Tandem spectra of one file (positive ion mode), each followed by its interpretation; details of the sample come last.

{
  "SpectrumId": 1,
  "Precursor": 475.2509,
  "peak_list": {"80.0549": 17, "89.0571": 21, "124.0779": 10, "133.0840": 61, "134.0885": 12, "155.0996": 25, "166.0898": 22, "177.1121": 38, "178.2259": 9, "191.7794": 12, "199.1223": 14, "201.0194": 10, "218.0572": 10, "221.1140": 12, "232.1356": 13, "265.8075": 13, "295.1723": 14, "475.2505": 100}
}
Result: Ion formula probably C21H40NaO10+. Another ion of the same compound would help confirm this. Some main peaks are unassigned, so the spectrum may be mixed. Retention time: 3.7 min.

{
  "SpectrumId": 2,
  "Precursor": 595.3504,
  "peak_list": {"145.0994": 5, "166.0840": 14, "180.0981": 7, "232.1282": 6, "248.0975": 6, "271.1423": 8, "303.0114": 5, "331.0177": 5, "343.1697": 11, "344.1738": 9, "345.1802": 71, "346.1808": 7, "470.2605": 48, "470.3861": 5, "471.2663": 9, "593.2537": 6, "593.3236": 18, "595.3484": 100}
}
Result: Ion formula probably C33H47N4O6+. This scan alone may not settle the call. Retention time: 3.7 min.
Annotated peaks: 595.3484 = precursor; 345.1802 = C19H25N2O4+; 344.1738 = C22H22N3O+; 343.1697 = C24H23O2+; 271.1423 = C16H19N2O2+; 232.1282 = C9H18N3O4+; 180.0981 = C5H14N3O4+

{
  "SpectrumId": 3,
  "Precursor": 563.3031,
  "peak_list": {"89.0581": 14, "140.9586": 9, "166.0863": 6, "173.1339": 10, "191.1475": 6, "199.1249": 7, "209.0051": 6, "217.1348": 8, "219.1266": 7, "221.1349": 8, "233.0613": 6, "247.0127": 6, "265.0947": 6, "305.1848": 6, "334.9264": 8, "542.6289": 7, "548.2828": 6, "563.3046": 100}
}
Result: Ion formula probably C27H47O12+. This scan alone may not settle the call. Retention time: 3.8 min.

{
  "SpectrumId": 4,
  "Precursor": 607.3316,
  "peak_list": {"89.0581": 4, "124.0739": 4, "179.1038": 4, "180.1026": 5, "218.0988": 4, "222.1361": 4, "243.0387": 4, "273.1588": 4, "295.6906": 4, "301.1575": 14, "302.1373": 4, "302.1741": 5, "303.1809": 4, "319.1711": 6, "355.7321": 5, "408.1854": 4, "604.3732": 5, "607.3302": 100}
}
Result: Ion formula probably C29H51O13+. This scan alone may not settle the call. Retention time: 3.9 min.

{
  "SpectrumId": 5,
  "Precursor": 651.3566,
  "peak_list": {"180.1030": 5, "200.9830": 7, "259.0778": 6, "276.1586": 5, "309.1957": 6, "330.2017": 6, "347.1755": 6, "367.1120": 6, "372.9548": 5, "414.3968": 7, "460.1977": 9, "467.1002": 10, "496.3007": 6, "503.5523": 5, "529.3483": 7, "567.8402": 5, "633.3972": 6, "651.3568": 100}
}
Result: Ion formula probably C29H56NaO14+. Another ion of the same compound would help confirm this. Retention time: 3.9 min.

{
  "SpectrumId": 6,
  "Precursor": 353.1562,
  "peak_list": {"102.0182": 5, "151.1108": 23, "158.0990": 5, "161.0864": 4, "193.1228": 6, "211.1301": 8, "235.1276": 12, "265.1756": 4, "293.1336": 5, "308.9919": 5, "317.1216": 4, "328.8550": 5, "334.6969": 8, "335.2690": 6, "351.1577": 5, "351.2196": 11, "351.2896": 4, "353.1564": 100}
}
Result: Ion formula probably C16H26NaO7+. Retention time: 4.2 min.

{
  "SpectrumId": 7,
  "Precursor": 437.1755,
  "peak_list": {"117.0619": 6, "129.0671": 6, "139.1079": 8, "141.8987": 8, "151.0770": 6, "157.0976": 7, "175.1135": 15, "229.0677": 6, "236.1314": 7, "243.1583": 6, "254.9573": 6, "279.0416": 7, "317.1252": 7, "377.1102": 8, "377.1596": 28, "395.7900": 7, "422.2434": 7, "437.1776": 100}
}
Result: Ion formula probably C20H30NaO9+. This scan alone may not settle the call. Retention time: 4.2 min.

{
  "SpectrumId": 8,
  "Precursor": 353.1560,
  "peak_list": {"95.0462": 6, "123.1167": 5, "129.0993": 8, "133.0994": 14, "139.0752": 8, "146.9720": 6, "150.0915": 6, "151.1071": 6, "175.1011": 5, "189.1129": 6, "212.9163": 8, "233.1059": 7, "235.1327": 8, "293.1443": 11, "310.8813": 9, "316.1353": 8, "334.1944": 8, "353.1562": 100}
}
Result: Ion formula probably C16H26NaO7+. This scan alone may not settle the call. Retention time: 4.2 min.

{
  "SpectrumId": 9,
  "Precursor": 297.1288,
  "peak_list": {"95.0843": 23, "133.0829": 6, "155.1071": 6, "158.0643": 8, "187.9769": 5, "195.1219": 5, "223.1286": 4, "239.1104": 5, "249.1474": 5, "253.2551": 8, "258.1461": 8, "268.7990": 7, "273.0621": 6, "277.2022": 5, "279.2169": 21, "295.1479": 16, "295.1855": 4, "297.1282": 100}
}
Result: Ion formula probably C13H22NaO6+. This scan alone may not settle the call. Retention time: 4.3 min.

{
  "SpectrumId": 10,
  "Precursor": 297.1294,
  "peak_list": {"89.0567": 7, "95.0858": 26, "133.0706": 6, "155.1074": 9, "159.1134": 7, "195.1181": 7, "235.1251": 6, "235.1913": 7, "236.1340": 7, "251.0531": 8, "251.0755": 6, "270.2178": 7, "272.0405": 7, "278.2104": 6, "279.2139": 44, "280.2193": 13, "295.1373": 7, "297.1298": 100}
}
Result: Ion formula probably C13H22NaO6+. This scan alone may not settle the call. Retention time: 4.3 min.

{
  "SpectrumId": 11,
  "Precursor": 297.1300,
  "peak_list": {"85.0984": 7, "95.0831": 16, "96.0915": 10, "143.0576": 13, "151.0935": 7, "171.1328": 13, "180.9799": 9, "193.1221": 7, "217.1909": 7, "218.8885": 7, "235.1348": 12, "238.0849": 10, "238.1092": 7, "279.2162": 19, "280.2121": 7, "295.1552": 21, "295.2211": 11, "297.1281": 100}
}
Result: Ion formula probably C13H22NaO6+. This scan alone may not settle the call. Retention time: 4.3 min.

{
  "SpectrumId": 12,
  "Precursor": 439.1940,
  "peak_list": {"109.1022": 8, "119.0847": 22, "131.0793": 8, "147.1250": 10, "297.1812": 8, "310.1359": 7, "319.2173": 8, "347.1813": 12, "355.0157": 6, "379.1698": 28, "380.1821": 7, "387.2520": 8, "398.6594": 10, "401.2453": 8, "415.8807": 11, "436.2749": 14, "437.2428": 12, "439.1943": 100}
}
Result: Ion formula probably C20H32NaO9+. Retention time: 4.3 min.

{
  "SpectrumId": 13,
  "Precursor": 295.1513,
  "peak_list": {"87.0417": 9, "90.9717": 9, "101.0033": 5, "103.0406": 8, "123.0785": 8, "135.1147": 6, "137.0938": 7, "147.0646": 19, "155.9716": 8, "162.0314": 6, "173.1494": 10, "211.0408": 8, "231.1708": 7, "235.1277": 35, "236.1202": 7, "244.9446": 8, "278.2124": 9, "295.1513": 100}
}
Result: Ion formula probably C14H24NaO5+. Retention time: 4.3 min.

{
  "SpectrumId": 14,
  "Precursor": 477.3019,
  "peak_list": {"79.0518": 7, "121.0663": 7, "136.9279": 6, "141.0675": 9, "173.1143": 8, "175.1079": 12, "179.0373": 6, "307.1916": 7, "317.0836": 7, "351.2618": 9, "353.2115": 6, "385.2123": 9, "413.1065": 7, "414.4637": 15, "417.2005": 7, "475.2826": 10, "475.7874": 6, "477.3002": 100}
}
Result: Ion formula probably C22H46NaO9+. Another ion of the same compound would help confirm this. Retention time: 4.5 min.

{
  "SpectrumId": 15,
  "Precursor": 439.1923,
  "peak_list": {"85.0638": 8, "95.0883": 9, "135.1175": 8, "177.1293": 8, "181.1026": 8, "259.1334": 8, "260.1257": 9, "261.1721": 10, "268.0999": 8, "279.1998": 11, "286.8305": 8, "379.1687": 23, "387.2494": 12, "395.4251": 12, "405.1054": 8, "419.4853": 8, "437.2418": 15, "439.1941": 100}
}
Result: Ion formula probably C20H32NaO9+. This scan alone may not settle the call. Retention time: 4.6 min.

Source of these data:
Organism: Homo sapiens
Mass spectrometer: maXis
Study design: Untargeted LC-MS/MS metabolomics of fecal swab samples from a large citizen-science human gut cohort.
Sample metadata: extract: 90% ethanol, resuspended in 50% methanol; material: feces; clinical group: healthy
Dataset: AmericanGut3K dataset
